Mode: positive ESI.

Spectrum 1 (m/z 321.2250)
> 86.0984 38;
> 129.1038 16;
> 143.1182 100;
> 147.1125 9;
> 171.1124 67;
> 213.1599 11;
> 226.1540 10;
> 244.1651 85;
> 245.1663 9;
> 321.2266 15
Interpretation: Small ions: 147.1125 C6H15N2O2+, 143.1182 C7H15N2O+. No confident formula. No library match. Retention 163 s.

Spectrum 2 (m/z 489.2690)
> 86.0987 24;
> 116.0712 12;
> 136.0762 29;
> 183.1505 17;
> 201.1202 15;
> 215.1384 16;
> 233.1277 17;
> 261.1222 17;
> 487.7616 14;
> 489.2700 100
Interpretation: Small ions: 136.0762 C8H10NO+, 116.0712 C5H10NO2+. No confident formula. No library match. Retention 171 s.

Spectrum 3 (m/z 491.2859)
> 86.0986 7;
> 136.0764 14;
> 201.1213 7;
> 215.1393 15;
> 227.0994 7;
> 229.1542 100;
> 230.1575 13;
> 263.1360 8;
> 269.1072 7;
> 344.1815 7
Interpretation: Assigned ions: 229.1542 C11H21N2O3+, 215.1393 C10H19N2O3+, 136.0764 C8H10NO+. Likely formula C25H38N4O6 ([M+H]+, ion C25H39N4O6+). Estimated probability 0.78. Retention 178 s.
Possible structures for C25H38N4O6 [M+H]+ (probability): 22% tyrosyl-l-valyl-l-prolyl-l-leucine, CC(C)CC(NC(=O)C1CCCN1C(=O)C(NC(=O)C(N)Cc1ccc(O)cc1)C(C)C)C(=O)O | 3% CCC(C)C(NC(=O)C1CCCN1C(=O)C(Cc1ccc(O)cc1)NC(=O)C(N)C(C)C)C(=O)O (in silico) | 3% CCC(C)C(NC(=O)C1CCCN1C(=O)C(NC(=O)C(N)Cc1ccc(O)cc1)C(C)C)C(=O)O (in silico) | 72% other

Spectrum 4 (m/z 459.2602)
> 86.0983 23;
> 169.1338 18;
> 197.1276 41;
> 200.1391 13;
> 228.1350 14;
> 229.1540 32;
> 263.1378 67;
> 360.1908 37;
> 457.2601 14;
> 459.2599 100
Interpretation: Small ions: 169.1338 C9H17N2O+. No confident formula. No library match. Retention 180 s.

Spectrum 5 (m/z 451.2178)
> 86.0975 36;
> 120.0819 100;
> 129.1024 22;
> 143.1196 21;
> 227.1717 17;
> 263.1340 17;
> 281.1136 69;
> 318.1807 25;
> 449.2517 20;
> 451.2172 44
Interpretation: Best ion formula, uncertain: C21H31N4O7+. A better scan would help confirm this. Estimated probability 0.77. Retention 182 s.

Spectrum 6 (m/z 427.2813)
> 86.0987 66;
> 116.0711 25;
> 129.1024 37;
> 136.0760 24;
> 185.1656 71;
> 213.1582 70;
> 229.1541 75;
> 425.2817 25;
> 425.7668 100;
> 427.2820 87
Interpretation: Small ions: 136.0760 C8H10NO+, 129.1024 C6H13N2O+, 116.0711 C5H10NO2+. No confident formula. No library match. Retention 182 s.

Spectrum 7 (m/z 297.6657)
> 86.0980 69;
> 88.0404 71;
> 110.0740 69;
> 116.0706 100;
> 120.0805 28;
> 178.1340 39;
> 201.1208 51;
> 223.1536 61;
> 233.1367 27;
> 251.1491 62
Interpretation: No confident formula. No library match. Retention 187 s.

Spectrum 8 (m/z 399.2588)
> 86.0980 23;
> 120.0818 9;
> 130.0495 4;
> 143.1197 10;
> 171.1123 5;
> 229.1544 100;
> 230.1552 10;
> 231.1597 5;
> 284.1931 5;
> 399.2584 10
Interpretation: Likely formula C19H34N4O5 ([M+H]+, ion C19H35N4O5+). A better scan would help confirm this. Estimated probability 0.84. Retention 190 s.
Possible structures for C19H34N4O5 [M+H]+ (probability): 10% CCC(C)C(NC(=O)C1CCCN1C(=O)C(NC(=O)C(C)N)C(C)C)C(=O)O | 90% other

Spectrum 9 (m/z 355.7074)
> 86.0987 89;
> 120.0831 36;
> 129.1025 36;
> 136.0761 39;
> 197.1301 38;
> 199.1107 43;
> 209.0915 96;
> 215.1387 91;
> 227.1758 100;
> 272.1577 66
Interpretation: Small ions: 136.0761 C8H10NO+, 129.1025 C6H13N2O+. No confident formula. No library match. Retention 191 s.

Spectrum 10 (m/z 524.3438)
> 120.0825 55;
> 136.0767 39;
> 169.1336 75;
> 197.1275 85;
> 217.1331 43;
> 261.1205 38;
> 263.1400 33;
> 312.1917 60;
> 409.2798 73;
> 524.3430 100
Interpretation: Fragments: 409.2798 C21H37N4O4+, 312.1917 C15H26N3O4+, 261.1205 C9H17N4O5+, 217.1331 C13H17N2O+, 169.1336 C9H17N2O+, 136.0767 C8H10NO+. Best ion formula, uncertain: C26H46N5O6+. Estimated probability 0.80. Retention 193 s.
Possible structures for C26H45N5O6 [M+H]+ (probability): 15% CC(C)CC(NC(=O)C(N)C(C)C)C(=O)N1CCCC1C(=O)NC(C(=O)N1CCCC1C(=O)O)C(C)C | 4% CC(C)CC(NC(=O)C(NC(=O)C1CCCN1C(=O)C(N)C(C)C)C(C)C)C(=O)N1CCCC1C(=O)O | 81% other

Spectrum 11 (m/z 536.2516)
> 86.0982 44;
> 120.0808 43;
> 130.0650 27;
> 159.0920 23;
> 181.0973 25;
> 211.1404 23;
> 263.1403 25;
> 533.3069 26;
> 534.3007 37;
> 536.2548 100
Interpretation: Small ions: 159.0920 C10H11N2+, 130.0650 C9H8N+, 120.0808 C8H10N+. No confident formula. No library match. Retention 201 s.

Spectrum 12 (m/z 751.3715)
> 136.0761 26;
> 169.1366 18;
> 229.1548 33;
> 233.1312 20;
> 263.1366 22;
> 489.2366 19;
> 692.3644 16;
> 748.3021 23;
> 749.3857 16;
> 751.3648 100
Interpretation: Small ions: 136.0761 C8H10NO+. No confident formula. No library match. Retention 206 s.

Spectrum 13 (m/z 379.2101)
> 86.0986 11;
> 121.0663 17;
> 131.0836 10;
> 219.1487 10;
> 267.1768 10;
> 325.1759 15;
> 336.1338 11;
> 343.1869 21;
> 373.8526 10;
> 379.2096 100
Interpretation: Best ion formula, uncertain: C21H31O6+. Retention 207 s.

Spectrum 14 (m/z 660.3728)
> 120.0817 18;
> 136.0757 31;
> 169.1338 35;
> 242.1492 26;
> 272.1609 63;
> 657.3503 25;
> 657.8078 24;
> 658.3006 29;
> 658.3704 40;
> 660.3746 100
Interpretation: Best ion formula, uncertain: C32H50N7O8+. A better scan would help confirm this. Estimated probability 0.63. Retention 209 s.

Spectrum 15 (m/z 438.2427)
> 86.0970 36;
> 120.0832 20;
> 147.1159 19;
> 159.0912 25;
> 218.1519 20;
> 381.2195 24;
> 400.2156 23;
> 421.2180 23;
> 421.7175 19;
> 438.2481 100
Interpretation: Precursor loses NH3 to 421.2180. Small ions: 159.0912 C10H11N2+, 86.0970 C5H12N+. Candidate ion formulas, none certain: C22H36N3O4S+ 0.24. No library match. Retention 211 s.

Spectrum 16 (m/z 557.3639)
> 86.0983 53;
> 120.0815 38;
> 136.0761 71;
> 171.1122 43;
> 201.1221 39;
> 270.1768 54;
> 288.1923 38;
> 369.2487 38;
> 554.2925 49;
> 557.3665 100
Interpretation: Small ions: 136.0761 C8H10NO+, 120.0815 C8H10N+. No confident formula. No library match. Retention 213 s.

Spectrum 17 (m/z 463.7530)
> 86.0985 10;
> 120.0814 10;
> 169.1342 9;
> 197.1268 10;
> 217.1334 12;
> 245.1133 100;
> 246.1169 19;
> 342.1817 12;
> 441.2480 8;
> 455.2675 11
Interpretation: Small ions: 169.1342 C9H17N2O+, 120.0814 C8H10N+. No confident formula. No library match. Retention 213 s.

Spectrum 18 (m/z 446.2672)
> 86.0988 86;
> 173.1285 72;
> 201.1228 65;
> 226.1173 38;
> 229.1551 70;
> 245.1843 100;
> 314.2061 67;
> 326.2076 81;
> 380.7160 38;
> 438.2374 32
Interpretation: No confident formula. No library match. Retention 217 s.

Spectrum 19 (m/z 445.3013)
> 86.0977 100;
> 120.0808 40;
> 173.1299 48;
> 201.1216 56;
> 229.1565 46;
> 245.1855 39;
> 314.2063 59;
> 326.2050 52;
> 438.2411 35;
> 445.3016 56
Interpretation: Best ion formula, uncertain: C21H41N4O6+. Retention 218 s.

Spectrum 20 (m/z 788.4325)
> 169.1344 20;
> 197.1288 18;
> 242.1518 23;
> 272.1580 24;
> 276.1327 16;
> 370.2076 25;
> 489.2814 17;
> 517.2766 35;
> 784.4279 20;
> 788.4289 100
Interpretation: Small ions: 169.1344 C9H17N2O+. No confident formula. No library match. Retention 219 s.

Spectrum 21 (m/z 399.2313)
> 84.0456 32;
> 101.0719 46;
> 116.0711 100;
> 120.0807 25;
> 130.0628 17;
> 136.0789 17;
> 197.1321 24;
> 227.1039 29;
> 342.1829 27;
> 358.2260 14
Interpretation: Small ions: 120.0807 C8H10N+, 116.0711 C5H10NO2+. No confident formula. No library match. Retention 221 s.

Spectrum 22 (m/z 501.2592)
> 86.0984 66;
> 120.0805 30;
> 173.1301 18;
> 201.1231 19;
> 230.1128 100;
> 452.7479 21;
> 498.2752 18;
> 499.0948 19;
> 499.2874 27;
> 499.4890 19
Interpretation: Small ions: 120.0805 C8H10N+. No confident formula. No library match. Retention 221 s.

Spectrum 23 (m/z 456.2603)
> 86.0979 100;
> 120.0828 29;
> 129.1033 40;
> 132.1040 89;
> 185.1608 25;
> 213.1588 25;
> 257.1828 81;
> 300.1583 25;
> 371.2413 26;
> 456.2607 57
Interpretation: No confident formula. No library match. Retention 225 s.

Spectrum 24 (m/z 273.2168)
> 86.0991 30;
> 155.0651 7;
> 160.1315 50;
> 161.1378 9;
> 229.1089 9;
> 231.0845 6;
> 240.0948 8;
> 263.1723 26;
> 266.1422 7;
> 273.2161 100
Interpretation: Best ion formula, uncertain: C14H29N2O3+. A better scan would help confirm this. Some main peaks are unassigned, so the spectrum may be mixed. Retention 226 s.

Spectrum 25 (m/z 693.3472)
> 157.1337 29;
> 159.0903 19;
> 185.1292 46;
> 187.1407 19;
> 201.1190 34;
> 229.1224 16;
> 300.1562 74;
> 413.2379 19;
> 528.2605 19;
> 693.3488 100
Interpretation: Small ions: 157.1337 C8H17N2O+. No confident formula. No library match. Retention 231 s.

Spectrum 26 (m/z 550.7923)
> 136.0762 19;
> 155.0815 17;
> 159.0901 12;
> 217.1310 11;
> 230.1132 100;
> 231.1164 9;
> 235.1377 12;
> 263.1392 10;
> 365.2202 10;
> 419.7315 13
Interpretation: Small ions: 155.0815 C7H11N2O2+, 136.0762 C8H10NO+. No confident formula. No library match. Retention 231 s.

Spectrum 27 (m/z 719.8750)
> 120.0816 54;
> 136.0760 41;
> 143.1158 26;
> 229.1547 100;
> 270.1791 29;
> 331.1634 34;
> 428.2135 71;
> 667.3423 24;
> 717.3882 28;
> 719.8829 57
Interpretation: Small ions: 136.0760 C8H10NO+, 120.0816 C8H10N+. No confident formula. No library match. Retention 233 s.

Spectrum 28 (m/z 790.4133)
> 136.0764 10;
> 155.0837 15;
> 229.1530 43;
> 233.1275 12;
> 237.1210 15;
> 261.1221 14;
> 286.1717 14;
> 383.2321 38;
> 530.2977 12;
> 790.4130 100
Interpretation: Assigned ions: 530.2977 C27H40N5O6+, 286.1717 C8H24N5O6+, 136.0764 C8H10NO+. Likely formula C41H55N7O9 ([M+H]+, ion C41H56N7O9+). Estimated probability 0.74. Retention 234 s.
Possible structures for C41H55N7O9 [M+H]+ (probability): 43% CCC(C)C(NC(=O)C1CCCN1C(=O)CNC(=O)C1CCCN1C(=O)C(Cc1ccccc1)NC(=O)C1CCCN1C(=O)C(N)Cc1ccc(O)cc1)C(=O)O | 11% CCC(C)C(NC(=O)C1CCCN1C(=O)C(Cc1ccccc1)NC(=O)C1CCCN1C(=O)CNC(=O)C1CCCN1C(=O)C(N)Cc1ccc(O)cc1)C(=O)O | 46% other

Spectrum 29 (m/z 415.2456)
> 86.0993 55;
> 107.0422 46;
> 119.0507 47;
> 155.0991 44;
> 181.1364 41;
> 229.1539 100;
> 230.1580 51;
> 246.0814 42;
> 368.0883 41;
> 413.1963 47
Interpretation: Best ion formula, uncertain: C23H36NaO5+. This ion alone may not settle the call. Some main peaks are unassigned, so the spectrum may be mixed. Retention 234 s.

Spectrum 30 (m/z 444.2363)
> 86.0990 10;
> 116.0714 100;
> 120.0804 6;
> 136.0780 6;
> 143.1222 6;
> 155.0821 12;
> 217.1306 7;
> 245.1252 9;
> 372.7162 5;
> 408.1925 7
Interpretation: Small ions: 120.0804 C8H10N+, 116.0714 C5H10NO2+. No confident formula. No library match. Retention 242 s.

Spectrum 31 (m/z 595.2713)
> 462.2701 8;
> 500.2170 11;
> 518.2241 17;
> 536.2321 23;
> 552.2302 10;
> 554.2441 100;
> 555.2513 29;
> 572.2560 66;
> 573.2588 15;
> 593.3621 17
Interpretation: Best ion formula, uncertain: C26H47N2O9S2+. This ion alone may not settle the call. Estimated probability 0.69. Retention 249 s.

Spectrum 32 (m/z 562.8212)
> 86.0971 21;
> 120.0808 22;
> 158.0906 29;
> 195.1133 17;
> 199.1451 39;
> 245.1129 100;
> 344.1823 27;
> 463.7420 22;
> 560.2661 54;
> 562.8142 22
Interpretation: Small ions: 120.0808 C8H10N+, 86.0971 C5H12N+. No confident formula. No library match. Retention 250 s.

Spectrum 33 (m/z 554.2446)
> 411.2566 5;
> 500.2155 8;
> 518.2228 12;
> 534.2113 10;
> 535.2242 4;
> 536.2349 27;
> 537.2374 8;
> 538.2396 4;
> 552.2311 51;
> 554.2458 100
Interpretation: Precursor loses H2O to 536.2349, 2 H2O to 518.2228, 3 H2O to 500.2155. Candidate ion formulas, none certain: C30H34F2N3O5+ 0.17; C28H41KN3O4S+ 0.09. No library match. Retention 253 s.

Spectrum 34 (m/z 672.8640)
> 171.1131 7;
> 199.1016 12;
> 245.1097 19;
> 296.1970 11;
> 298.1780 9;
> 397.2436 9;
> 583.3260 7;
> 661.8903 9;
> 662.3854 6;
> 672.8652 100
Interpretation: Small ions: 171.1131 C8H15N2O2+. No confident formula. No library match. Retention 262 s.

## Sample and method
Organism: Mus musculus
MS platform: maXis
Preparation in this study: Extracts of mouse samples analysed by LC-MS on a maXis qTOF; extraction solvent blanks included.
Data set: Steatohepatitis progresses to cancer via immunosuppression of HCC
Keywords: HCC, NAFLD, NASH
